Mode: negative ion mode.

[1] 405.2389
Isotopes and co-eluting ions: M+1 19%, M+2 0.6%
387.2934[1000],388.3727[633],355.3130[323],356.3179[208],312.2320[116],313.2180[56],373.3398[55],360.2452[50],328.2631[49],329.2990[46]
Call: Composition C22H33N2O5-; not identified further. This scan alone may not settle the call. Some main peaks are unassigned, so the spectrum may be mixed. RT = 76.9 min CE 35.

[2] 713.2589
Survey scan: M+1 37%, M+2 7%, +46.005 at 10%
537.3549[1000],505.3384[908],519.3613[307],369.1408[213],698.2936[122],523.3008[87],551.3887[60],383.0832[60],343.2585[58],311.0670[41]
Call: Composition C40H41O12-; not identified further. This scan alone may not settle the call. Some main peaks are unassigned, so the spectrum may be mixed. RT = 76.5 min CE 35.

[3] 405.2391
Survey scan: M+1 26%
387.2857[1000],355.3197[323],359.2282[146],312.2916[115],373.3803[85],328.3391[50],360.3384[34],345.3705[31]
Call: Composition C22H33N2O5-; not identified further. This scan alone may not settle the call. Some main peaks are unassigned, so the spectrum may be mixed. RT = 77.2 min CE 35.

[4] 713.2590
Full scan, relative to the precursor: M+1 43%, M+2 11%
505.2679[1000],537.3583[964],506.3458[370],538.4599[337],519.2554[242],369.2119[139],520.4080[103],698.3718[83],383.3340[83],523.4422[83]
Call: Composition C40H41O12-; not identified further. This scan alone may not settle the call. Some main peaks are unassigned, so the spectrum may be mixed. RT = 76.6 min CE 35.

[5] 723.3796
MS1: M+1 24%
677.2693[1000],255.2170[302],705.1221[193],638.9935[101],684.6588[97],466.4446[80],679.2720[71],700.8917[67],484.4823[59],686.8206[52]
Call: Best ion formula, uncertain: C34H59O16-. This scan alone may not settle the call. Some main peaks are unassigned, so the spectrum may be mixed. RT = 77.0 min CE 35.

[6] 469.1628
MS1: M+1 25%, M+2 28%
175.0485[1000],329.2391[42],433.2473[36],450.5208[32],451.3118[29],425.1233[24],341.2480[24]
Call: Formula candidates: C24H25N2O8- 0.09. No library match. RT = 76.6 min CE 35.

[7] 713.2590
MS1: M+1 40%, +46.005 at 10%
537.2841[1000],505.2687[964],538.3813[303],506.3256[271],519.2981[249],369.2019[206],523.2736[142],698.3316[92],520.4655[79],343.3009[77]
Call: Composition C40H41O12-; not identified further. This scan alone may not settle the call. Some main peaks are unassigned, so the spectrum may be mixed. RT = 76.6 min CE 35.

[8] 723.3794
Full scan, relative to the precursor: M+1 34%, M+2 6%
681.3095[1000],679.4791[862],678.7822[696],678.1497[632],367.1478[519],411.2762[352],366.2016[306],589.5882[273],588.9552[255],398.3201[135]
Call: Best ion formula, uncertain: C34H59O16-. This scan alone may not settle the call. Some main peaks are unassigned, so the spectrum may be mixed. RT = 77.3 min CE 35.

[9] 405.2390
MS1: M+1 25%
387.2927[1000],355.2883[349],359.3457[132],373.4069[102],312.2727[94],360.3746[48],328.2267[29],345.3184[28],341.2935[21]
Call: Composition C22H33N2O5-; not identified further. This scan alone may not settle the call. Some main peaks are unassigned, so the spectrum may be mixed. RT = 76.7 min CE 35.

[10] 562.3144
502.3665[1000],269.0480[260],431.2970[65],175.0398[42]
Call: Best ion formula, uncertain: C27H49NO9P-. Some main peaks are unassigned, so the spectrum may be mixed. The spectrum may be mixed. RT = 76.7 min CE 35.

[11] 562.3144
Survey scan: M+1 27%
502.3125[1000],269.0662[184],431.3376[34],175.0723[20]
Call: Best ion formula, uncertain: C27H49NO9P-. This scan alone may not settle the call. RT = 76.7 min CE 35.

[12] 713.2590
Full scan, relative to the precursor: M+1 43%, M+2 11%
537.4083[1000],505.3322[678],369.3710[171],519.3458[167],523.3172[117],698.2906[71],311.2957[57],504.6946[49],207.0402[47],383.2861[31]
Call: Composition C40H41O12-; not identified further. This scan alone may not settle the call. Some main peaks are unassigned, so the spectrum may be mixed. RT = 76.6 min CE 35.

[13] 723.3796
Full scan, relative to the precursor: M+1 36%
677.3729[1000] [C33H57O14- loss of CH2O2],705.5571[140],256.3185[95],691.8151[55],619.5419[54],255.2327[49] [C16H31O2-],679.5927[49],472.4607[46],531.4581[44],484.2645[43]
Call: Best ion formula, uncertain: C34H59O16-. Estimated probability 0.80. RT = 77.1 min CE 35.

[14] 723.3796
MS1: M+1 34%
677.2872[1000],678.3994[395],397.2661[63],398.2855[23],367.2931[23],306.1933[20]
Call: Best ion formula, uncertain: C34H59O16-. This scan alone may not settle the call. Some main peaks are unassigned, so the spectrum may be mixed. RT = 77.2 min CE 35.

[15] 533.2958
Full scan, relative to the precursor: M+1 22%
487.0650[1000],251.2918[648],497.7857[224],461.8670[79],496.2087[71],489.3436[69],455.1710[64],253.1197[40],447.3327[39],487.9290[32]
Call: Composition C26H45O11-; not identified further. This scan alone may not settle the call. Some main peaks are unassigned, so the spectrum may be mixed. RT = 77.2 min CE 35.

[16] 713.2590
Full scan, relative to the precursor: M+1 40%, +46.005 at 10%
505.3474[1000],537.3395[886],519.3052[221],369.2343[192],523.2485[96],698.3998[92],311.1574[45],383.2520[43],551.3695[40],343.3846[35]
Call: Composition C40H41O12-; not identified further. This scan alone may not settle the call. Some main peaks are unassigned, so the spectrum may be mixed. RT = 76.6 min CE 35.

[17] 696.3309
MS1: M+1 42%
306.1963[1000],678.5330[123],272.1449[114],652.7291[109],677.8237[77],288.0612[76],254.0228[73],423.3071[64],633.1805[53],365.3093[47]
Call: No confident formula. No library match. RT = 77.0 min CE 35.

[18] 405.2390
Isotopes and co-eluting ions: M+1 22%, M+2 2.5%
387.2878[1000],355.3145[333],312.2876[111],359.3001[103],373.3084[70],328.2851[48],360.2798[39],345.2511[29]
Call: Composition C22H33N2O5-; not identified further. This scan alone may not settle the call. Some main peaks are unassigned, so the spectrum may be mixed. RT = 76.8 min CE 35.

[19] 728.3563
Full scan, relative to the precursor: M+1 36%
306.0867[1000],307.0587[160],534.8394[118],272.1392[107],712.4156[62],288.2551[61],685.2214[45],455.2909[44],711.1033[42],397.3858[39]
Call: Formula candidates: C39H55NO10P- 0.47. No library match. RT = 77.0 min CE 35.

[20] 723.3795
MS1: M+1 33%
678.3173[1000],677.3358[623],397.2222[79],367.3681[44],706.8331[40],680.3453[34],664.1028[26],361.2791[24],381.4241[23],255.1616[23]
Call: Best ion formula, uncertain: C34H59O16-. This scan alone may not settle the call. Some main peaks are unassigned, so the spectrum may be mixed. RT = 77.2 min CE 35.

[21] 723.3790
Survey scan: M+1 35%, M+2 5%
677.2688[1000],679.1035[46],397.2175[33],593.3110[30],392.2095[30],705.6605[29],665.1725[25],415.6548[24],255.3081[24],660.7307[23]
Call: Best ion formula, uncertain: C34H59O16-. This scan alone may not settle the call. Some main peaks are unassigned, so the spectrum may be mixed. RT = 77.1 min CE 35.

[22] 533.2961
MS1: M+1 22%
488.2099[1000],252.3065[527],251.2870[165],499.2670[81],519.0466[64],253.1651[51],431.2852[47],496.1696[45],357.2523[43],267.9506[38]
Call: Composition C26H45O11-; not identified further. This scan alone may not settle the call. Some main peaks are unassigned, so the spectrum may be mixed. RT = 77.3 min CE 35.

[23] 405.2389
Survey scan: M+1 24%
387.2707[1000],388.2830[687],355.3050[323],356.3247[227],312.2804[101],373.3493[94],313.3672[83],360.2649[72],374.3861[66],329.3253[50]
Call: Composition C22H33N2O5-; not identified further. This scan alone may not settle the call. Some main peaks are unassigned, so the spectrum may be mixed. RT = 76.8 min CE 35.

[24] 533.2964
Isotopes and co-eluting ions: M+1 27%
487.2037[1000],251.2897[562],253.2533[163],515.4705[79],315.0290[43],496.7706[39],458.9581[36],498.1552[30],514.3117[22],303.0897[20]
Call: Composition C26H45O11-; not identified further. This scan alone may not settle the call. Some main peaks are unassigned, so the spectrum may be mixed. RT = 77.2 min CE 35.

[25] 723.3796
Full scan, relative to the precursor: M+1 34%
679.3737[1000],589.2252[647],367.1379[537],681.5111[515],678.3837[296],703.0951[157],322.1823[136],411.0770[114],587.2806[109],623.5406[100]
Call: Best ion formula, uncertain: C34H59O16-. This scan alone may not settle the call. Some main peaks are unassigned, so the spectrum may be mixed. RT = 77.2 min CE 35.

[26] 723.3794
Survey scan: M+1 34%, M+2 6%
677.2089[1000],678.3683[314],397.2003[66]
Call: Best ion formula, uncertain: C34H59O16-. This scan alone may not settle the call. Some main peaks are unassigned, so the spectrum may be mixed. RT = 77.2 min CE 35.

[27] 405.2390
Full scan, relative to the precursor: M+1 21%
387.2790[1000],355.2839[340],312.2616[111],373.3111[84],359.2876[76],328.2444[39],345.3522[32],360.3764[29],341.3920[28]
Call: Composition C22H33N2O5-; not identified further. This scan alone may not settle the call. Some main peaks are unassigned, so the spectrum may be mixed. RT = 77.1 min CE 35.

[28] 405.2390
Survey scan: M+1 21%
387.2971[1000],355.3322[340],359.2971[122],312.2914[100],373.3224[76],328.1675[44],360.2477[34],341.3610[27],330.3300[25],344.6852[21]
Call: Composition C22H33N2O5-; not identified further. This scan alone may not settle the call. Some main peaks are unassigned, so the spectrum may be mixed. RT = 77.1 min CE 35.

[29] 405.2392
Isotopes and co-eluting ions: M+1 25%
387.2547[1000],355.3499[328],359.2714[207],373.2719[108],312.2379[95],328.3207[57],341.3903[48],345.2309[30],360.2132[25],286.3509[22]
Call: Composition C22H33N2O5-; not identified further. This scan alone may not settle the call. Some main peaks are unassigned, so the spectrum may be mixed. RT = 76.7 min CE 35.

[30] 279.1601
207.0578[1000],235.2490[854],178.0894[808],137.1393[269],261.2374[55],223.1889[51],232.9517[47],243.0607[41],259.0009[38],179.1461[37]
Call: Best ion formula, uncertain: C16H23O4-. Some main peaks are unassigned, so the spectrum may be mixed. RT = 76.9 min CE 35.

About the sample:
Listed for the study as a whole: Petroselinum crispum, blank sample
Instrument: LTQ-FT (Thermo Fisher Scientific)
Sample: organism: Petroselinum crispum; treatment: cultivation shelf grown; tissue: root; cultivar: Paramount
Data set: LC-MS analysis of parsley
